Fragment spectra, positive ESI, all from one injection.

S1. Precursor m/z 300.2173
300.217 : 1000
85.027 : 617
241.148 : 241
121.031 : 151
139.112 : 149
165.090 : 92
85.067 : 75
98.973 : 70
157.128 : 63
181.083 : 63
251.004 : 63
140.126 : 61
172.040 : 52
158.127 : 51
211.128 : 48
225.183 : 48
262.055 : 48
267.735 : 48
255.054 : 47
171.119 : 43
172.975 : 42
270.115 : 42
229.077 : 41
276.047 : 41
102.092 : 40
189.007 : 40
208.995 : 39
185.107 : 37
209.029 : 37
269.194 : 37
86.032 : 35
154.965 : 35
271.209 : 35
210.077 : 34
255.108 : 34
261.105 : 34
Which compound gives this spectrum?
The ion is C16H30NO4+. Eluted at 275 s.

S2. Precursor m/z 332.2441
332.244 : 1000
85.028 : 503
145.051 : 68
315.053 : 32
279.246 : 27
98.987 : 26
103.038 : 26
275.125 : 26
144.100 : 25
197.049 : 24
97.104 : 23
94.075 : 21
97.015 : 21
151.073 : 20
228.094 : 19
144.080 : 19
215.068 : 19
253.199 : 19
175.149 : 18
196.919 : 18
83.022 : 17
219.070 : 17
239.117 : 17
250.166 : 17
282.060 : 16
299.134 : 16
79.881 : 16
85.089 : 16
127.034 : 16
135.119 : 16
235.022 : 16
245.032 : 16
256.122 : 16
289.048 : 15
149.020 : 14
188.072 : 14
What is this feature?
The ion is C17H34NO5+. A better scan would help confirm this. Eluted at 278 s.
Peaks:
  85.028: C4H5O2+
  332.244: precursor

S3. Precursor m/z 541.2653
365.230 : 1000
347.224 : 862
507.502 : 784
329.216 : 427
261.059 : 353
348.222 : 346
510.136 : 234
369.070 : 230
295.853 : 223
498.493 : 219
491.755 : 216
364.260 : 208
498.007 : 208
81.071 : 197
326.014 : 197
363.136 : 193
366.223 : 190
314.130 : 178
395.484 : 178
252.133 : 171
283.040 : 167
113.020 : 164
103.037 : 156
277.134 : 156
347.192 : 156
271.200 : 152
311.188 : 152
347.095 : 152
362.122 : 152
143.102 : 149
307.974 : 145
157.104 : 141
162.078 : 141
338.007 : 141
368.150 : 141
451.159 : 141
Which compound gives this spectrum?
The ion is C27H41O11+. A better scan would help confirm this. Some main peaks are unassigned, so the spectrum may be mixed. Eluted at 273 s.

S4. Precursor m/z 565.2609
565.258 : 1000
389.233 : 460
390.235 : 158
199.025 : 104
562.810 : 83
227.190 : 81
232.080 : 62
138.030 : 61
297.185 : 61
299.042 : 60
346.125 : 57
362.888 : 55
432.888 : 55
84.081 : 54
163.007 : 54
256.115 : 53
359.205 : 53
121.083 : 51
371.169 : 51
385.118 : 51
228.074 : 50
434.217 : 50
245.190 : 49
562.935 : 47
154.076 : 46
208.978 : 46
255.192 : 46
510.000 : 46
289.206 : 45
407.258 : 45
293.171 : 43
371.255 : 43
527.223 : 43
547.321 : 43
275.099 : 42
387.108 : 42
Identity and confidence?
Low-mass fragments fit 138.030 C5H4N3O2+, 84.081 C5H10N+. No confident formula. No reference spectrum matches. Eluted at 266 s.

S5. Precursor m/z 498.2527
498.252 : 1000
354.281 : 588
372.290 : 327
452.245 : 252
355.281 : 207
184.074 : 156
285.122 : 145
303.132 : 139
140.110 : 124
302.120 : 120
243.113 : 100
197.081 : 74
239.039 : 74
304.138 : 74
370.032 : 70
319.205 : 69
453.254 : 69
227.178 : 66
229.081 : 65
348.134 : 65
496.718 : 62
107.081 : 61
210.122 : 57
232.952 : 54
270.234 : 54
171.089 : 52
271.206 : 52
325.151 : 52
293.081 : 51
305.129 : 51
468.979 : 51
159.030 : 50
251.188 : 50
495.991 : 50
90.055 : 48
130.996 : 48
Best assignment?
Low-mass fragments fit 107.081 C3H11N2O2+, 90.055 C3H8NO2+. No confident formula. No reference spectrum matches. Eluted at 278 s.

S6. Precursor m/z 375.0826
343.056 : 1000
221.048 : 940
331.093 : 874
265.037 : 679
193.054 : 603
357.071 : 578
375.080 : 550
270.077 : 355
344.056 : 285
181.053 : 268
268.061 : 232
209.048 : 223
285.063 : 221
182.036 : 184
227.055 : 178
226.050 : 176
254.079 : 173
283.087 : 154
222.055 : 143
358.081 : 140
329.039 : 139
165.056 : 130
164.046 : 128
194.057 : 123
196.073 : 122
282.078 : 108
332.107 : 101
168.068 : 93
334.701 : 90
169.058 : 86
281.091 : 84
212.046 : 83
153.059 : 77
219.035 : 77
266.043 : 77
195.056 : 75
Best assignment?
Mass differences fit CH4O to 343.056, CO2 to 331.093. Tentative formulas, best first: C17H15N2O8+ (82% of fragment height). The first would be C17H14N2O8 as [M+H]+. Under C17H15N2O8+: fragments: 357.071 C17H13N2O7+, 343.056 C16H11N2O7+, 331.093 C16H15N2O6+, 282.078 C16H12NO4+, 270.077 C15H12NO4+, 268.061 C15H10NO4+, 227.055 C10H11O6+, 226.050 C13H8NO3+, 222.055 C14H8NO2+. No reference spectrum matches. Eluted at 275 s.

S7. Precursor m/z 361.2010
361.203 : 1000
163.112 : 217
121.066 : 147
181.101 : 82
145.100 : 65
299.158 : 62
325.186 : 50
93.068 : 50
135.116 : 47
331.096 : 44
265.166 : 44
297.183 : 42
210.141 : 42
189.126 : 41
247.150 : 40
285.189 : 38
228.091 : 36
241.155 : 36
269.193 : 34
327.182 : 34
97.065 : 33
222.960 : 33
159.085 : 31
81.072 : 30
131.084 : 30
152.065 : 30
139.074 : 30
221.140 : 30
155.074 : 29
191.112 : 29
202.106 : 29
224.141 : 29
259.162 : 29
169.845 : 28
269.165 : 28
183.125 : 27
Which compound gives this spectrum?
Ion C21H29O5+, likely [M+H]+ of C21H28O5; structure open. Eluted at 274 s.

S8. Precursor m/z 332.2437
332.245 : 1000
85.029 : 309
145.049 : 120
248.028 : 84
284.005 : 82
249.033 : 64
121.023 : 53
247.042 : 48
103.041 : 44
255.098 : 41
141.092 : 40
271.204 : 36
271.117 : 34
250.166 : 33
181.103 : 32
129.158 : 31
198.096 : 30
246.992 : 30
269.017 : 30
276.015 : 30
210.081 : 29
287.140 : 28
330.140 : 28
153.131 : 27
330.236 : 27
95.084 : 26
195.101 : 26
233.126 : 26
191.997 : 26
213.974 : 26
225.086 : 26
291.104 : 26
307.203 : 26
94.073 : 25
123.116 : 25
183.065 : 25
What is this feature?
Best ion formula, uncertain: C17H34NO5+. Eluted at 274 s.

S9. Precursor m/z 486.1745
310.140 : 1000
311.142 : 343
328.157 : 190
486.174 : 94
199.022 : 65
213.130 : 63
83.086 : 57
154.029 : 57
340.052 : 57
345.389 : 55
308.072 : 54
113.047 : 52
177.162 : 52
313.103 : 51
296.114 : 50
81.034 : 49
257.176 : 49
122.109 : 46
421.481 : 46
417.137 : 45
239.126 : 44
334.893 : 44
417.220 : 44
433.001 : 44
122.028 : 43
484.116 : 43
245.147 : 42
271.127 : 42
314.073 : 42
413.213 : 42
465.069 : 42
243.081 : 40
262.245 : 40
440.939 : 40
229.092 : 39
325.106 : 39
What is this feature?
Best ion formula, uncertain: C23H29NNaO9+. This ion alone may not settle the call. Eluted at 265 s.
Peaks:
  81.034: C5H5O+
  83.086: C6H11+
  199.022: C6H8NaO6+
  239.126: C11H20NaO4+
  243.081: C18H11O+
  257.176: C14H25O4+
  296.114: C14H18NO6+
  486.174: precursor

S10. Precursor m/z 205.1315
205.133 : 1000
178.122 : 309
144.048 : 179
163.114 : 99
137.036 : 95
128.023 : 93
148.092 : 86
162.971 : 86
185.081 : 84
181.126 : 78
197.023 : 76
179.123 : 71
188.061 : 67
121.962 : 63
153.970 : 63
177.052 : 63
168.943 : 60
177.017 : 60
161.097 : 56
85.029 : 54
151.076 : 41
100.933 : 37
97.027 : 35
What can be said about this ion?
The ion is C10H18N2NaO+. This ion alone may not settle the call. Eluted at 265 s.

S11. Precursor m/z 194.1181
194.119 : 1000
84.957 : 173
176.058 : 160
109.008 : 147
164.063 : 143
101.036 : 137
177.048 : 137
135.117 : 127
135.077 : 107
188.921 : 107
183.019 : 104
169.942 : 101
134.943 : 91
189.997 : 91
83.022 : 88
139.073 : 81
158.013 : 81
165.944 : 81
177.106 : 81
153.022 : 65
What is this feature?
Best ion formula, uncertain: C11H16NO2+. A better scan would help confirm this. Some main peaks are unassigned, so the spectrum may be mixed. Eluted at 266 s.

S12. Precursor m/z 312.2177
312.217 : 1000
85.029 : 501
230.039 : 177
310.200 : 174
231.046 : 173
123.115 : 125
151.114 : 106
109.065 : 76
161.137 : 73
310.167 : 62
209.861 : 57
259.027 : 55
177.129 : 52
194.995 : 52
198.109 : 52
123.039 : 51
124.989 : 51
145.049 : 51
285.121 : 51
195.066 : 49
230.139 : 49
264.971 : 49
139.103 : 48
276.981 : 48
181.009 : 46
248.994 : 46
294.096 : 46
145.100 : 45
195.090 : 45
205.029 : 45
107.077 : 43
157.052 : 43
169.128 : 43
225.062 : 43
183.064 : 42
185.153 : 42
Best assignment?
The ion is C17H30NO4+. Eluted at 279 s.

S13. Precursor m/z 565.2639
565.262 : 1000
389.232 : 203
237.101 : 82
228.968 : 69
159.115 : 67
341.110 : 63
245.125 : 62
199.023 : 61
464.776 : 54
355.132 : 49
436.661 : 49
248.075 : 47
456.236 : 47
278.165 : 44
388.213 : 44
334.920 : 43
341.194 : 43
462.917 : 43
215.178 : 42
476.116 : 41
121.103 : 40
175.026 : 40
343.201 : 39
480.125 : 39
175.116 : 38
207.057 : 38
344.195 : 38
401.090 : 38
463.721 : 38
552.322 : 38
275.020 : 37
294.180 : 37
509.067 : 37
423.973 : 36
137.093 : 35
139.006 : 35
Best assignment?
Mass differences fit C6H8O6 to 389.232. No confident formula. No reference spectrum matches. Eluted at 267 s.

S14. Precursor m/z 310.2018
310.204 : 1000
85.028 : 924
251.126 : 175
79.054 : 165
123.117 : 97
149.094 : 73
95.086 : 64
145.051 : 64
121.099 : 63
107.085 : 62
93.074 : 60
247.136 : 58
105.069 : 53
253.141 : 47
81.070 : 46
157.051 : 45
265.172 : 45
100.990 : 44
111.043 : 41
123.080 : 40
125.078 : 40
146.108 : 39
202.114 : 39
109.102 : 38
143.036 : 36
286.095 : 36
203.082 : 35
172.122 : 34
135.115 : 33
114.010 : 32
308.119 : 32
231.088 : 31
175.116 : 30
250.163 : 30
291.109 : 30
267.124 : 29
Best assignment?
Tentative formulas, best first: C17H28NO4+ (41% of fragment height). Under C17H28NO4+: fragments: 123.117 C9H15+, 123.080 C8H11O+, 109.102 C8H13+, 105.069 C8H9+, 95.086 C7H11+, 85.028 C4H5O2+, 81.070 C6H9+, 79.054 C6H7+. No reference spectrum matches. Eluted at 276 s.

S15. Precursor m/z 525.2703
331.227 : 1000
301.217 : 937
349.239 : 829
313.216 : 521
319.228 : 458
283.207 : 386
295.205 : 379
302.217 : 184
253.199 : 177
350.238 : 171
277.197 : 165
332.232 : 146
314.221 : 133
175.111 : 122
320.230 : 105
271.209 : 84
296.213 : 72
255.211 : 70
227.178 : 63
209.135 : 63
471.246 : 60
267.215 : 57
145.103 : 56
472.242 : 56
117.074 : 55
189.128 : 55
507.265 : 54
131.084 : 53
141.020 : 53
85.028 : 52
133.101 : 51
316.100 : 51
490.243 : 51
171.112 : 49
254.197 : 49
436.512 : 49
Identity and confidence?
Ion C27H41O10+, likely [M+H]+ of C27H40O10; structure open. Likely class: Steroids and steroid derivatives. Eluted at 267 s.
Ranked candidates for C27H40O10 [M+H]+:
  CC12CC(=O)C3C(CCC4CC(O)CCC43C)C1CCC2C(=O)COC1OC(C(=O)O)C(O)C(O)C1O: 8%
  CC12CC(=O)C3C(CCC4CC(OC5OC(C(=O)O)C(O)C(O)C5O)CCC43C)C1CCC2C(=O)CO: 7%
  CC12CCC(=O)CC1CCC1C2CCC2(C)C1CCC2(O)C(=O)COC1OC(C(=O)O)C(O)C(O)C1O (in silico): 3%
  other: 82%
Peaks:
  85.028: C4H5O2+
  133.101: C10H13+
  189.128: C13H17O+
  255.211: C19H27+
  277.197: C21H25+
  283.207: C20H27O+
  295.205: C21H27O+
  301.217: C20H29O2+
  313.216: C21H29O2+
  319.228: C20H31O3+
  331.227: C21H31O3+
  349.239: C21H33O4+

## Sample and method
Sample origin: Homo sapiens
Acquired on: maXis 4G
Preparation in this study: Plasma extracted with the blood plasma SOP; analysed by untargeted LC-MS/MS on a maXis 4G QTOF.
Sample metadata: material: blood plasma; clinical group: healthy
Project: Nobel twin study blood plasma
